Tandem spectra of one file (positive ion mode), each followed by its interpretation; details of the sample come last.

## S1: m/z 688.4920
81.033 / 189 [C5H5O+]; 99.082 / 185 [C6H11O+]; 117.092 / 1000 [C6H13O2+];
157.104 / 198; 157.125 / 180; 175.135 / 612;
186.126 / 228 [C13H16N+]; 233.179 / 345; 255.159 / 176 [C14H23O4+];
313.204 / 304; 331.213 / 283 [C17H31O6+]; 371.246 / 203 [C20H35O6+];
389.255 / 928 [C20H37O7+]; 390.260 / 190; 447.297 / 994 [C23H43O8+];
448.300 / 243; 505.341 / 772 [C26H49O9+]; 506.344 / 208;
563.383 / 645 [C29H55O10+]; 564.385 / 250; 621.424 / 551;
679.468 / 432
What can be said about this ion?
Ion formula probably C37H70NO10+. This ion alone may not settle the call. RT 8.9 min.

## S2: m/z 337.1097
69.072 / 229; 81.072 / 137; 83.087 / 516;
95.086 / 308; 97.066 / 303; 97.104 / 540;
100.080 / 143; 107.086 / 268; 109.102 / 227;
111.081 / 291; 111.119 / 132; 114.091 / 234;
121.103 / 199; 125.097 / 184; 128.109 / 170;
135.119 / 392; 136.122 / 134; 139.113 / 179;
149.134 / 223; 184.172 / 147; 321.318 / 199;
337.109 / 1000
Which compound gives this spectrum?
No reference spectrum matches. Formula: undetermined. Small ions: 149.134 C11H17+, 109.102 C8H13+, 107.086 C8H11+, 97.066 C6H9O+, 95.086 C7H11+, 83.087 C6H11+, 81.072 C6H9+, 69.072 C5H9+. RT 9.1 min.

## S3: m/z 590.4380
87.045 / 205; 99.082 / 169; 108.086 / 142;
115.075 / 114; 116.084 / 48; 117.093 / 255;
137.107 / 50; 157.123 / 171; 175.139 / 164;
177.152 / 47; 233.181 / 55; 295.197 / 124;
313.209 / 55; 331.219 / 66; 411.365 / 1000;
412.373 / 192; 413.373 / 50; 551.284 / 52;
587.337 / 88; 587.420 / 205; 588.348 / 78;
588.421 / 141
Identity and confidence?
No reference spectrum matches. Formula: undetermined. Small ions: 117.093 C6H13O2+, 99.082 C6H11O+, 87.045 C4H7O2+. RT 8.3 min.

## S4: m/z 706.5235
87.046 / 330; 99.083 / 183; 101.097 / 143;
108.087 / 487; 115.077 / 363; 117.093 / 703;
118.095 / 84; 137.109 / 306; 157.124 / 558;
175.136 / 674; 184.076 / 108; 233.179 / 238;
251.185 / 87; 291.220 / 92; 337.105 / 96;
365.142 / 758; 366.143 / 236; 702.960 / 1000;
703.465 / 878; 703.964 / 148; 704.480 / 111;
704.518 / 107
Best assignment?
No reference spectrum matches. Formula: undetermined. Small ions: 137.109 C8H13N2+, 115.077 C6H11O2+, 87.046 C4H7O2+. RT 9.1 min.

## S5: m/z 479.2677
135.121 / 25; 349.130 / 24 [C16H22NaO7+]; 367.143 / 105;
368.145 / 30; 423.204 / 391 [C20H32NaO8+ (C4H8 lost)]; 424.210 / 99;
425.208 / 28; 461.310 / 25; 463.330 / 28;
476.354 / 34; 477.353 / 53; 479.268 / 1000 [C24H40NaO8+ precursor]
Best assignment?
Ion formula probably C24H40NaO8+. A better scan would help confirm this. RT 8.2 min.
Candidates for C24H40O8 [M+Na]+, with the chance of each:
CC(C)(C)OC(=O)CCOCCOCCOCCOCCOCCOCc1ccccc1: 0.26
not listed: 0.74

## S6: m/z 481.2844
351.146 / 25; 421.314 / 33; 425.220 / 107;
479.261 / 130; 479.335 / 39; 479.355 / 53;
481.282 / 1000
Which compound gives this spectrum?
Ion formula probably C32H37N2O2+. A better scan would help confirm this. RT 8.1 min.

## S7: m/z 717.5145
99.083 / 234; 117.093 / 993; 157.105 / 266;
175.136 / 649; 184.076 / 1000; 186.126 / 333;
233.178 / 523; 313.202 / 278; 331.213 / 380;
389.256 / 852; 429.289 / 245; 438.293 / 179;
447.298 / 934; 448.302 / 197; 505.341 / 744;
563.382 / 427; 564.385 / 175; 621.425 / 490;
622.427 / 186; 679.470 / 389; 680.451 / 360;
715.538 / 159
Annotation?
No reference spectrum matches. Formula: undetermined. Small ions: 117.093 C6H13O2+. RT 9.1 min.

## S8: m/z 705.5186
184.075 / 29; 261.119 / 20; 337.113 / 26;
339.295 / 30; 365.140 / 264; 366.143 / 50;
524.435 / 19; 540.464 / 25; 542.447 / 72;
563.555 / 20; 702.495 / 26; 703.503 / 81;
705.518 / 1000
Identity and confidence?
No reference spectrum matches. Candidate ion formulas, none certain: C37H74N2O8P+ (100% of fragment height). RT 8.6 min.

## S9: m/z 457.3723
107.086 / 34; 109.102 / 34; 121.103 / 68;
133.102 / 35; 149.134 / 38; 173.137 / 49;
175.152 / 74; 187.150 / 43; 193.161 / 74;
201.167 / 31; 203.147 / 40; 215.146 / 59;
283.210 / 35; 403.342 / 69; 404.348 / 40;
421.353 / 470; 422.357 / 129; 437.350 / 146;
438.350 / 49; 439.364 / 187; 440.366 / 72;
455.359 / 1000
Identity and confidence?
Ion formula probably C30H49O3+. A better scan would help confirm this. RT 7.9 min.

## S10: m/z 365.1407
91.055 / 49 [C7H7+]; 93.072 / 110; 95.088 / 212;
97.102 / 57 [C7H13+]; 105.034 / 46 [C7H5O+]; 105.070 / 145 [C8H9+];
107.089 / 67; 117.074 / 75; 123.117 / 67;
131.086 / 89 [C10H11+]; 133.103 / 72 [C10H13+]; 145.103 / 310 [C11H13+];
147.118 / 193 [C11H15+]; 157.105 / 71; 159.119 / 252 [C12H15+];
161.133 / 62; 184.895 / 46; 185.135 / 138 [C14H17+];
187.148 / 53; 199.150 / 63; 243.100 / 49 [C15H15O3+];
365.140 / 1000 [C22H21O5+ precursor]
Which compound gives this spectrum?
Ion formula probably C22H21O5+. RT 8.6 min.

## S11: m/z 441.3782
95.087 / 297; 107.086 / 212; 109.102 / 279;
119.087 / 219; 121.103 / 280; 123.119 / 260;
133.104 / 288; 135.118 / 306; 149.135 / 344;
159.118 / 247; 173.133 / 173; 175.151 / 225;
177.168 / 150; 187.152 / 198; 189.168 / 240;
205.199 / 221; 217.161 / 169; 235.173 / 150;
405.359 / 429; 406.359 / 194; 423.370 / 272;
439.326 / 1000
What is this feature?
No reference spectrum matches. Formula: undetermined. Precursor loses H2O to 423.370, 2 H2O to 405.359. Small ions: 135.118 C10H15+, 123.119 C9H15+, 121.103 C9H13+, 109.102 C8H13+, 107.086 C8H11+, 95.087 C7H11+. RT 8.2 min.

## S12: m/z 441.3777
95.087 / 29 [C7H11+]; 107.087 / 31 [C8H11+]; 109.102 / 33 [C8H13+];
121.103 / 30 [C9H13+]; 123.118 / 30 [C9H15+]; 133.103 / 30 [C10H13+];
135.118 / 61 [C10H15+]; 137.133 / 27 [C10H17+]; 149.098 / 66 [C10H13O+];
149.135 / 29; 161.135 / 34; 175.150 / 23 [C13H19+];
177.167 / 32; 189.167 / 55; 191.182 / 34 [C14H23+];
215.181 / 23 [C16H23+]; 233.193 / 51; 235.172 / 55 [C15H23O2+];
287.241 / 118; 288.243 / 28; 423.366 / 38 [C30H47O+ (H2O lost)];
441.377 / 1000 [C30H49O2+ precursor]
What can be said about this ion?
[M+H]+ of C30H48O2, probably 11-oxo-alpha-amyrin, CC1CCC2(C)CCC3(C)C(=CC(=O)C4C5(C)CCC(O)C(C)(C)C5CCC43C)C2C1C. Class: Prenol lipids. RT 8.8 min.
Candidates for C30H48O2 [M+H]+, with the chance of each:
11-oxo-alpha-amyrin, CC1CCC2(C)CCC3(C)C(=CC(=O)C4C5(C)CCC(O)C(C)(C)C5CCC43C)C2C1C: 0.73
11-oxo-beta-amyrin, CC1(C)CCC2(C)CCC3(C)C(=CC(=O)C4C5(C)CCC(O)C(C)(C)C5CCC43C)C2C1: 0.16
not listed: 0.11

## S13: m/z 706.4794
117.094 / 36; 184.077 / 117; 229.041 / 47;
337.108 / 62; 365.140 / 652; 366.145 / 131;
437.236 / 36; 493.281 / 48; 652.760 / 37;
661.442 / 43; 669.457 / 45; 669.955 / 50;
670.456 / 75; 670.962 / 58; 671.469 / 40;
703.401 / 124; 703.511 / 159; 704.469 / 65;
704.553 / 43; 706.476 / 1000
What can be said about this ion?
Ion formula probably C40H69NO7P+. A better scan would help confirm this. RT 8.8 min.

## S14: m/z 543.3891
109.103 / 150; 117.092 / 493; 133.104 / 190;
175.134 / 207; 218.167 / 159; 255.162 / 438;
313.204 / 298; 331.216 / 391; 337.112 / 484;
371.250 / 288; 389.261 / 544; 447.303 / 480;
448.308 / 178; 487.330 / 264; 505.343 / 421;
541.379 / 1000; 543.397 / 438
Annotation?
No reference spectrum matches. Formula: undetermined. Precursor loses C4H8 to 487.330. Small ions: 109.103 C8H13+. RT 7.8 min.

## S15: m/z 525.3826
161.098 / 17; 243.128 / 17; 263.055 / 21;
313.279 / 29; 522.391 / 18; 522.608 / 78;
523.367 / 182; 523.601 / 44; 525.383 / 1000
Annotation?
Ion formula probably C28H54NaO7+. A better scan would help confirm this. RT 8.4 min.

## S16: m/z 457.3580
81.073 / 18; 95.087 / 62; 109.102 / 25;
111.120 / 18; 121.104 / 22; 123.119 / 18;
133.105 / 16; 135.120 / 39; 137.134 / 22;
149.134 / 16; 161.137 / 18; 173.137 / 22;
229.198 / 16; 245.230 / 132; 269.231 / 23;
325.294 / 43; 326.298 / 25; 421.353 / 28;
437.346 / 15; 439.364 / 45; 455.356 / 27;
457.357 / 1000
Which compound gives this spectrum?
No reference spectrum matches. Formula: undetermined. Small ions: 149.134 C11H17+, 137.134 C10H17+, 123.119 C9H15+, 95.087 C7H11+. RT 7.8 min.

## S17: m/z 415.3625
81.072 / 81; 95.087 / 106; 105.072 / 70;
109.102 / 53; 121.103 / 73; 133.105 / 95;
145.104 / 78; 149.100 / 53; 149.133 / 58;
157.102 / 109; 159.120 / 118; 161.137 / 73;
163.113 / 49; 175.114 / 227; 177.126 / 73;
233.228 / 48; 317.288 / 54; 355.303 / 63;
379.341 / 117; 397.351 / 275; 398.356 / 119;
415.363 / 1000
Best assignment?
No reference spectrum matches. Candidate ion formulas, none certain: C25H51O2S+ (95% of fragment height). Precursor loses H2O to 397.351, 2 H2O to 379.341. Small ions: 121.103 C9H13+, 109.102 C8H13+, 95.087 C7H11+. RT 9.0 min.

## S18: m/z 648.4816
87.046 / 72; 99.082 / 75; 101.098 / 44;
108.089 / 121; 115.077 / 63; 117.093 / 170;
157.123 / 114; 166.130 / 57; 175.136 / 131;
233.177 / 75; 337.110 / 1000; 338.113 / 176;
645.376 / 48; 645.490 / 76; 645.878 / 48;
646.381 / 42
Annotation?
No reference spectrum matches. Formula: undetermined. Small ions: 117.093 C6H13O2+, 115.077 C6H11O2+, 87.046 C4H7O2+. RT 8.7 min.

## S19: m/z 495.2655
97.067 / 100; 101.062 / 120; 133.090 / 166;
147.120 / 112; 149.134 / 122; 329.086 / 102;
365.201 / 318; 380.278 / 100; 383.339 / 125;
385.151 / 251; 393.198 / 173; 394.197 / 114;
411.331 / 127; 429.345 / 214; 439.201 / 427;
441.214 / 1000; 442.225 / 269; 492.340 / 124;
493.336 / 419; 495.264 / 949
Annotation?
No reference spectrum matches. Formula: undetermined. Precursor loses C4H8 to 439.201. Small ions: 149.134 C11H17+. RT 7.9 min.

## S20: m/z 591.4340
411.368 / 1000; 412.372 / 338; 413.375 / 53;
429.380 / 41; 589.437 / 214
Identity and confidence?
Ion formula probably C35H59O7+. A better scan would help confirm this. RT 7.8 min.

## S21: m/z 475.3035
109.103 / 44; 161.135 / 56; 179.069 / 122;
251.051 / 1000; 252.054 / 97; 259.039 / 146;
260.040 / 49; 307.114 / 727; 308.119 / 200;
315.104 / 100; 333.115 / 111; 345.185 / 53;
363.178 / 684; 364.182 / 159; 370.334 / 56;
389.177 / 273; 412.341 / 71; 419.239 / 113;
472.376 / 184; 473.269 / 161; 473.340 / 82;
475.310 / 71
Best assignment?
Ion formula probably C28H44O4P+. A better scan would help confirm this. Much of the strong signal is not assigned to this ion. RT 7.9 min.

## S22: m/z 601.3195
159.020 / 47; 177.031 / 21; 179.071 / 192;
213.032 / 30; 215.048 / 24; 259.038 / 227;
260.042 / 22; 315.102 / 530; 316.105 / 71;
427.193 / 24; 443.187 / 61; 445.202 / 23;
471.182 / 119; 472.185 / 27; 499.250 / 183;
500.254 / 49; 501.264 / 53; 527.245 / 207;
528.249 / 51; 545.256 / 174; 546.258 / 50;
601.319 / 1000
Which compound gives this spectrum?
Ion formula probably C28H51NaO10P+. A better scan would help confirm this. RT 8.1 min.

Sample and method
Species: Homo sapiens
Acquired on: maXis
Material: rectal swab
Treatment: after probiotic supplement
Method: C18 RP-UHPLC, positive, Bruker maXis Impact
Clinical group: pregnant
Dataset: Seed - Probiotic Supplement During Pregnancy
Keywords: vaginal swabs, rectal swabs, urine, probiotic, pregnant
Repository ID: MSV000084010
